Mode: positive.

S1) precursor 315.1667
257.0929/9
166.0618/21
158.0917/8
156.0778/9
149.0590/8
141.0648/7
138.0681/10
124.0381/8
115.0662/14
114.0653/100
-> C13H23N4O5+; most likely C13H22N4O5 as [M+H]+. No structure assigned. (p = 0.80). Retention time: 0.6 min.
Fragment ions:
  114.0653: C4H8N3O+
  124.0381: C6H6NO2+
  138.0681: C8H10O2+•
  141.0648: C6H9N2O2+
  149.0590: C9H9O2+
  158.0917: C6H12N3O2+
  166.0618: C9H10O3+•

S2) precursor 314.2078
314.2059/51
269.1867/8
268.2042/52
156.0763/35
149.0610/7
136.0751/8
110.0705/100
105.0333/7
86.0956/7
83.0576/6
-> Tentative composition C15H28N3O4+. This spectrum alone may not be enough to confirm it. (p = 0.82). Retention time: 1.1 min.
Structure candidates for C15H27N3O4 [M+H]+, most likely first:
  CCCCCC(O)C(CCO)n1cnc(CC(N)C(=O)O)c1 (in silico), p=0.11
  something else, p=0.89
Fragment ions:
  86.0956: C5H12N+
  105.0333: C7H5O+
  110.0705: C5H8N3+
  136.0751: C8H10NO+
  156.0763: C6H10N3O2+
  314.2059: precursor

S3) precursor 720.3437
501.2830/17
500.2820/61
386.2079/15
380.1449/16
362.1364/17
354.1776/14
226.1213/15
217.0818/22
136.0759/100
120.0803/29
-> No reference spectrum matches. No confident formula. By mass alone: 136.0759 C8H10NO+, 120.0803 C8H10N+. Retention time: 2.9 min.

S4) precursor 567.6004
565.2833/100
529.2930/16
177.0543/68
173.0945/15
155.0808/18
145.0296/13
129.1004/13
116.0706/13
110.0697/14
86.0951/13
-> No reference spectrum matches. No confident formula. By mass alone: 155.0808 C7H11N2O2+, 116.0706 C5H10NO2+. Retention time: 3.2 min.

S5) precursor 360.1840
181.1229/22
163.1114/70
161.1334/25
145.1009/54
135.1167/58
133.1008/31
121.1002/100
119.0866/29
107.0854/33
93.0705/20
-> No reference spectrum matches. No confident formula. By mass alone: 163.1114 C11H15O+, 145.1009 C11H13+, 135.1167 C10H15+, 133.1008 C10H13+, 107.0854 C8H11+. Retention time: 3.6 min.

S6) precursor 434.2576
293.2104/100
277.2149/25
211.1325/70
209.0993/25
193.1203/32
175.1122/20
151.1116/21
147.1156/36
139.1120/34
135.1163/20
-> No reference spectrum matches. No confident formula. By mass alone: 151.1116 C10H15O+, 139.1120 C9H15O+, 135.1163 C10H15+. Retention time: 4.2 min.

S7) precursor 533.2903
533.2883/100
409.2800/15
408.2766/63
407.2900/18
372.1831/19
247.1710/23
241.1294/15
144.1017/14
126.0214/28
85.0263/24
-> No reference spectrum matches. No confident formula. By mass alone: 144.1017 C7H14NO2+. Retention time: 4.3 min.

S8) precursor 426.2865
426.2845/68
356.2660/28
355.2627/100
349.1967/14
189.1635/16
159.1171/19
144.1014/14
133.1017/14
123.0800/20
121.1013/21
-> Tentative composition C23H40NO6+. A better scan would help confirm this. Retention time: 4.5 min.

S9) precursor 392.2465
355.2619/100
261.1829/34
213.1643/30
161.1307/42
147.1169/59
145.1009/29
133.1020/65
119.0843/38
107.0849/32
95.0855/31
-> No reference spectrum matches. No confident formula. By mass alone: 147.1169 C11H15+, 145.1009 C11H13+, 107.0849 C8H11+, 95.0855 C7H11+. Retention time: 4.6 min.

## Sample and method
Species: Acinonyx jubatus
MS platform: maXis
Sample: treatment: beef-only diet; material: feces; method: C18 UHPLC, maXis Q-TOF, positive mode; extract: 50% methanol
Project: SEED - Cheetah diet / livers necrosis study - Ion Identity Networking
